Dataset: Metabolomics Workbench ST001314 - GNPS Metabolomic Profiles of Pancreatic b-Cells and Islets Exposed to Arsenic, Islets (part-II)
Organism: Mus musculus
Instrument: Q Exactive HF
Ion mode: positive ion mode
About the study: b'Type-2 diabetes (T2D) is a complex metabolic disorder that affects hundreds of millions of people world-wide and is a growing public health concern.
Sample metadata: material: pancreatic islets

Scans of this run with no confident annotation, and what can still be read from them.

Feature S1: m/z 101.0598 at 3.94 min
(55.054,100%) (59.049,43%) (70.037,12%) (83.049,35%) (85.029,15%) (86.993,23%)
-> [M+H]+ of C5H8O2; a weak lead is 5-valerolactone, O=C1CCCCO1 or something close to it. Estimated probability 0.53.
Annotated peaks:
- 85.029: C4H5O2+ (CH4 lost)
- 83.049: C5H7O+ (H2O lost)
- 59.049: C3H7O+ (C2H2O lost)
- 55.054: C4H7+ (CH2O2 lost)
Structure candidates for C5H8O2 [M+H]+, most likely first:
- 5-valerolactone, O=C1CCCCO1 29%
- Gamma-Valerolactone, CC1CCC(=O)O1 6%
- 4-pentenoic acid, C=CCCC(=O)O 4%
- other 61%

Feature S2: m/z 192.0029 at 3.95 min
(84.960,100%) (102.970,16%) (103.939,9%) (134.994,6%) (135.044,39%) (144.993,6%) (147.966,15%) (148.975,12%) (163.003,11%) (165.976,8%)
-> Reads as inorganic or metal-containing ion. Estimated probability 0.80.

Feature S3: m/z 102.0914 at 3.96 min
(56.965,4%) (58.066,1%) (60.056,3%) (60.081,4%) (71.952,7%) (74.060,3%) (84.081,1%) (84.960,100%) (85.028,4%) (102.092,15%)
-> Tentative composition C5H12NO+. May be an in-source fragment. Much of the strong signal is not assigned to this ion.

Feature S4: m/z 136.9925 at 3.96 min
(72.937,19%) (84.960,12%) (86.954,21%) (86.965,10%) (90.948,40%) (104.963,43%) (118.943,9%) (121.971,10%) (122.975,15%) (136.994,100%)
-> Reads as inorganic or metal-containing ion. Estimated probability 0.80.

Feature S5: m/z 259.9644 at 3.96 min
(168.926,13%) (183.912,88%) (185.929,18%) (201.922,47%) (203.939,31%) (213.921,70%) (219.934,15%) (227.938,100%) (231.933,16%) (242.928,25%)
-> Reads as inorganic or metal-containing ion. Estimated probability 0.80.

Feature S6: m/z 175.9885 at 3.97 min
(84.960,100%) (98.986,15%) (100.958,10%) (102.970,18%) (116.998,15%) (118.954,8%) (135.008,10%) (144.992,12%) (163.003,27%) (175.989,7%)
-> Reads as inorganic or metal-containing ion. Estimated probability 0.80.

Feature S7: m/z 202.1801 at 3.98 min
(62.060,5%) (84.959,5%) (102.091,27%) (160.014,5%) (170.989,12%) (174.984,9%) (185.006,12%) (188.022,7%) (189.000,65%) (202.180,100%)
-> Composition C11H24NO2+; not identified further.

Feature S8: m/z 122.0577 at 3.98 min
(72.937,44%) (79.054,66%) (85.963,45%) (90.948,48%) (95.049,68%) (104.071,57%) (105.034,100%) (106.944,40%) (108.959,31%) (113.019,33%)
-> No annotation.

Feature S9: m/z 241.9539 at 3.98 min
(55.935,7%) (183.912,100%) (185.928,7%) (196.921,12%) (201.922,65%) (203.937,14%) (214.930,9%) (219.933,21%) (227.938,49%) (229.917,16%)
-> Reads as inorganic or metal-containing ion. Estimated probability 0.80.

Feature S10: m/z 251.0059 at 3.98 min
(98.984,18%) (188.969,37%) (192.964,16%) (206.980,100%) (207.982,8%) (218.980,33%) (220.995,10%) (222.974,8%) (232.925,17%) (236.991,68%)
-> Reads as inorganic or metal-containing ion. Estimated probability 0.80.

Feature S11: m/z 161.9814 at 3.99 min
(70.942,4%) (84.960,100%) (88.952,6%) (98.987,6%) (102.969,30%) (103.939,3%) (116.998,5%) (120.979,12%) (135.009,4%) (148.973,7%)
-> Reads as inorganic or metal-containing ion. Estimated probability 0.80.

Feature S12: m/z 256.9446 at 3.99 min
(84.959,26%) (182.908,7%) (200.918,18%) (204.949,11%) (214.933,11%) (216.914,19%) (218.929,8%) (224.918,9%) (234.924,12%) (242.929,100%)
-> Reads as inorganic or metal-containing ion. Estimated probability 0.80.

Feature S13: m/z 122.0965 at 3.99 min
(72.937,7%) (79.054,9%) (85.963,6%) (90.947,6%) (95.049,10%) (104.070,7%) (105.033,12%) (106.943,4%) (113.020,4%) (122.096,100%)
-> Tentative composition C8H12N+. This spectrum alone may not be enough to confirm it.

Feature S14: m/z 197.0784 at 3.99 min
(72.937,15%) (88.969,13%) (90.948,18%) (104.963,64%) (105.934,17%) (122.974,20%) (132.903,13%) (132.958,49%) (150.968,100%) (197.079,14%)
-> Reads as inorganic or metal-containing ion. Estimated probability 0.80.

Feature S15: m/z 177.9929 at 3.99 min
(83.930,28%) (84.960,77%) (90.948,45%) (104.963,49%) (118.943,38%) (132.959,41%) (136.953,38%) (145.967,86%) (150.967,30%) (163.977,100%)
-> Reads as inorganic or metal-containing ion. Estimated probability 0.80.
